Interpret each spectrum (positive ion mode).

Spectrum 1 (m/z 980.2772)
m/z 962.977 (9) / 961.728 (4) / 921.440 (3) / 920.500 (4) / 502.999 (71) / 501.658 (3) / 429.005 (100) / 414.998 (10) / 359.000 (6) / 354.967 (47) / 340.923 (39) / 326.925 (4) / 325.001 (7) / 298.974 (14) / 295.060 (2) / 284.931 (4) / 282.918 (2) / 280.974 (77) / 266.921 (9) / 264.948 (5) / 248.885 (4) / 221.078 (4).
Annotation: Likely siloxane background ion. This scan alone may not settle the call. Confidence 0.93. RT = 1476 s

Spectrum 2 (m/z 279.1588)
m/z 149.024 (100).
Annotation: Ion C16H23O4+, likely [M+H]+ of C16H22O4; structure open. Confidence 0.77. RT = 1483 s.
Chance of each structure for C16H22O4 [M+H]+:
Dibutyl phthalate, CCCCOC(=O)c1ccccc1C(=O)OCCCC: 0.29
Diisobutyl phthalate, CC(C)COC(=O)c1ccccc1C(=O)OCC(C)C: 0.08
Octyl hydrogen phthalate, CCCCCCCCOC(=O)c1ccccc1C(=O)O: 0.06
MEHP, CCCCC(CC)COC(=O)c1ccccc1C(=O)O: 0.05
other: 0.52
Peak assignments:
m/z 149.024 C8H5O3+

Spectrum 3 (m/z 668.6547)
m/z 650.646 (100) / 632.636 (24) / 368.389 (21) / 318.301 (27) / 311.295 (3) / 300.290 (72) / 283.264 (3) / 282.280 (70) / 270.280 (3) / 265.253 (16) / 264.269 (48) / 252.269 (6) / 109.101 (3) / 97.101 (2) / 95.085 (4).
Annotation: Probably Cer 42:0;O3, C42H85NO4, as [M+H]+. Confidence 0.74. RT = 1487 s.
Peak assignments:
m/z 650.646 C42H84NO3+ (H2O lost)
m/z 632.636 C42H82NO2+ (2 H2O lost)
m/z 368.389 C24H50NO+
m/z 318.301 C18H40NO3+
m/z 300.290 C18H38NO2+
m/z 282.280 C18H36NO+
m/z 265.253 C18H33O+
m/z 264.269 C18H34N+
m/z 252.269 C17H34N+
m/z 95.085 C7H11+

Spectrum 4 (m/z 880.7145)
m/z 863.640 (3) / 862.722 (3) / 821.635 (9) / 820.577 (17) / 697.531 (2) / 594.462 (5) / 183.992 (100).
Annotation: Best ion formula, uncertain: C52H99NO7P+. This scan alone may not settle the call. Confidence 0.71. RT = 1493 s.
Peak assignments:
m/z 183.992 C7H5O4P+•

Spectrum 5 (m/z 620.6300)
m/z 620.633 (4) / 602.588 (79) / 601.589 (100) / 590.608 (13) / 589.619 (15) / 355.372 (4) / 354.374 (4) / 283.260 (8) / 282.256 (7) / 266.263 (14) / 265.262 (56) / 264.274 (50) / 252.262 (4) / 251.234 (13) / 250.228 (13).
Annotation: Likely inorganic or metal-containing ion. This scan alone may not settle the call. Confidence 0.62. RT = 1495 s

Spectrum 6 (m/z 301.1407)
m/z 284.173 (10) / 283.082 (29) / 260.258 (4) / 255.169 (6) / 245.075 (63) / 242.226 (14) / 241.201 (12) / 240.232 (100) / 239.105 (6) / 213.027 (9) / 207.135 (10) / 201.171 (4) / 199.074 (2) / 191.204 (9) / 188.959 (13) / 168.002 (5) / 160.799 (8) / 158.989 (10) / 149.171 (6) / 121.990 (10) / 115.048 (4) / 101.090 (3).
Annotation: Ion formula C16H22NaO4+; adduct and structure open. This ion alone may not settle the call. Much of the strong signal is not assigned to this ion. RT = 1497 s

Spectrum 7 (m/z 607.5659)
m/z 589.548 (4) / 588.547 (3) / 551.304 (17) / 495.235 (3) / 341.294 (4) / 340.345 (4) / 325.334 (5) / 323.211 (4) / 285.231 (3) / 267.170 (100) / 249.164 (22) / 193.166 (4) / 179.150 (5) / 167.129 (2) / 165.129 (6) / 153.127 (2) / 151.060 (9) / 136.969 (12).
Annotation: Ion formula C39H75O4+; adduct and structure open. This scan alone may not settle the call. RT = 1500 s

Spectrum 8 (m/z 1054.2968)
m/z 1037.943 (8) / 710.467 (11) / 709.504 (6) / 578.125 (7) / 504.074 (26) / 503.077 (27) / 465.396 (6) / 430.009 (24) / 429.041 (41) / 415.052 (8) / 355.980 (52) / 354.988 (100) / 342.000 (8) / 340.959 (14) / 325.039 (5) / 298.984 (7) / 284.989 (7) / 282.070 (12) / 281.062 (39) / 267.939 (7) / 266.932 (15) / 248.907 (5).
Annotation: Likely siloxane background ion. This scan alone may not settle the call. Confidence 0.93. RT = 1500 s

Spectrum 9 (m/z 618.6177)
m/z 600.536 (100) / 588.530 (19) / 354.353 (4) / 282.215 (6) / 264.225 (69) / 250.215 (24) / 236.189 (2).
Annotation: Ion formula C41H80NO2+; adduct and structure open. This scan alone may not settle the call. Much of the strong signal is not assigned to this ion. RT = 1503 s

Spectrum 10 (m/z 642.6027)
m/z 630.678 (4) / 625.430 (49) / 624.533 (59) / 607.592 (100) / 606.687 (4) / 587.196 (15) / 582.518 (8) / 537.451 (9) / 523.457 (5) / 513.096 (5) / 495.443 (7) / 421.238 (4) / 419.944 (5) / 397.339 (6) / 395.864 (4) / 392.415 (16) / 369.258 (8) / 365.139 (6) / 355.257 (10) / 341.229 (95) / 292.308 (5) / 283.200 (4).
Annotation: Tentatively the lipid Cer 39:0;O4 (C39H79NO5, [M+H]+). RT = 1504 s

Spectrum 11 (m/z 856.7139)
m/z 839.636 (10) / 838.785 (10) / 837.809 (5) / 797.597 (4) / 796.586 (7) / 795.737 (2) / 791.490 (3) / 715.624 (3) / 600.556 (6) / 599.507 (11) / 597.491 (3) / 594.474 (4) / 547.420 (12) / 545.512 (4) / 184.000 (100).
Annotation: Tentatively the lipid PC O-42:2 (C50H98NO7P, [M+H]+). This scan alone may not settle the call. Confidence 0.68. RT = 1507 s.
Peak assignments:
m/z 184.000 C3H7NO6P+

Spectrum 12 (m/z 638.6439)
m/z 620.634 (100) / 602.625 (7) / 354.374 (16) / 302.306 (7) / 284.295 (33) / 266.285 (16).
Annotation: Probably Cer 41:0;O2, C41H83NO3, as [M+H]+. Confidence 0.82. RT = 1510 s.
Peak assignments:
m/z 620.634 C41H82NO2+ (H2O lost)
m/z 602.625 C41H80NO+ (2 H2O lost)
m/z 354.374 C23H48NO+
m/z 302.306 C18H40NO2+
m/z 284.295 C18H38NO+
m/z 266.285 C18H36N+

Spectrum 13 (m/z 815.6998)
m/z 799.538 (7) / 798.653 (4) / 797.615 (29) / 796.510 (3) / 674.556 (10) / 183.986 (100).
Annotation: Best ion formula, uncertain: C47H96N2O6P+. This scan alone may not settle the call. RT = 1512 s

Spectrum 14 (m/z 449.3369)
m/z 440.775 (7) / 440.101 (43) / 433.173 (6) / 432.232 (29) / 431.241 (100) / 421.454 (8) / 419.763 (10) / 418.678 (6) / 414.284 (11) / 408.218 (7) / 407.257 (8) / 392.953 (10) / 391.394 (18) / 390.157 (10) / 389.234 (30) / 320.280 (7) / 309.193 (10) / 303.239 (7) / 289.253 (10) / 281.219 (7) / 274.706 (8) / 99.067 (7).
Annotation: Best ion formula, uncertain: C26H45N2O4+. This scan alone may not settle the call. Much of the strong signal is not assigned to this ion. RT = 1514 s

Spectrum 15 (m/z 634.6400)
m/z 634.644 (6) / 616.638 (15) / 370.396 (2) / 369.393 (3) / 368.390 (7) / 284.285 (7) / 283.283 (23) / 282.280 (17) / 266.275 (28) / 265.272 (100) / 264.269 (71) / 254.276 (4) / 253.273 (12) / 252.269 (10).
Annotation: Best ion formula, uncertain: C42H82NO2+. The selected precursor is its M+2 isotope peak. RT = 1515 s

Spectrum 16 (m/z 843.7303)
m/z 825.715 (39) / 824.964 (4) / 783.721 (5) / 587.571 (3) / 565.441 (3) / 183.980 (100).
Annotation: Best ion formula, uncertain: C49H100N2O6P+. This scan alone may not settle the call. RT = 1519 s

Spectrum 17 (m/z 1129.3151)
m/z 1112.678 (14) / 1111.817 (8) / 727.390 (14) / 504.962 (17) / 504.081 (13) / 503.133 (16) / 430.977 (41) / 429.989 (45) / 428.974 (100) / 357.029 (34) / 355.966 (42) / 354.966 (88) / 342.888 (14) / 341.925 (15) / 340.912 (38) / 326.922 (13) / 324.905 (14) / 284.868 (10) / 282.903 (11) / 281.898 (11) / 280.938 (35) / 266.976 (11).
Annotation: Likely siloxane background ion. This scan alone may not settle the call. Confidence 0.93. RT = 1523 s

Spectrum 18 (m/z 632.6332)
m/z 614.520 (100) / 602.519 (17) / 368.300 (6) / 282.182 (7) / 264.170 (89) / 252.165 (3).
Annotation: Ion formula C42H82NO2+; adduct and structure open. This scan alone may not settle the call. Much of the strong signal is not assigned to this ion. RT = 1526 s

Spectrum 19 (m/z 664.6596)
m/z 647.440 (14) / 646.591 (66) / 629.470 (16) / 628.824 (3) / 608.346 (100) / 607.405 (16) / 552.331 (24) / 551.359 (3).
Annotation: Best ion formula, uncertain: C43H86NO3+. This scan alone may not settle the call. Much of the strong signal is not assigned to this ion. RT = 1530 s

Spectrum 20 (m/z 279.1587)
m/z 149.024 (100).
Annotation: Ion C16H23O4+, likely [M+H]+ of C16H22O4; structure open. Likely class: Benzene and substituted derivatives. Confidence 0.86. RT = 1531 s.
Chance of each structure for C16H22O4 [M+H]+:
Diisobutyl phthalate, CC(C)COC(=O)c1ccccc1C(=O)OCC(C)C: 0.29
Dibutyl phthalate, CCCCOC(=O)c1ccccc1C(=O)OCCCC: 0.07
Octyl hydrogen phthalate, CCCCCCCCOC(=O)c1ccccc1C(=O)O: 0.05
other: 0.59
Peak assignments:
m/z 149.024 C8H5O3+

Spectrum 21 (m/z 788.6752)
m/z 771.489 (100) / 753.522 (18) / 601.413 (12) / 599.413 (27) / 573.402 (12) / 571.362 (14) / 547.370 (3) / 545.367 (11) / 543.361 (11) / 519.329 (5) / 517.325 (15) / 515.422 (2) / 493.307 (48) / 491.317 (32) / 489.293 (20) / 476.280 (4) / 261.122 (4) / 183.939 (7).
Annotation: Ion formula C49H90NO6+; adduct and structure open. This scan alone may not settle the call. Much of the strong signal is not assigned to this ion. RT = 1535 s

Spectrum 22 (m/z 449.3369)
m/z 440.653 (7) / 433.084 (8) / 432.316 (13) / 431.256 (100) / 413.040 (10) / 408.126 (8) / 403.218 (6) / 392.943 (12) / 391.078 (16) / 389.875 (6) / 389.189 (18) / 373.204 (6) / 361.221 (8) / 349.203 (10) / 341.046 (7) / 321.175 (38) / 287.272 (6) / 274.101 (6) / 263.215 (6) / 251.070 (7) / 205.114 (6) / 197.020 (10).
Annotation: Best ion formula, uncertain: C26H45N2O4+. Much of the strong signal is not assigned to this ion. RT = 1543 s

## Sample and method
Organism or sample type: Homo sapiens
MS platform: LTQ Velos ETD
Preparation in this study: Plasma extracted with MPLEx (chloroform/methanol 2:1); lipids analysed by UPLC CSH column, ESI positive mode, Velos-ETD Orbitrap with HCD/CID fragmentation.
Material: blood plasma
Method: LC-MS/MS lipidomics, positive mode
Clinical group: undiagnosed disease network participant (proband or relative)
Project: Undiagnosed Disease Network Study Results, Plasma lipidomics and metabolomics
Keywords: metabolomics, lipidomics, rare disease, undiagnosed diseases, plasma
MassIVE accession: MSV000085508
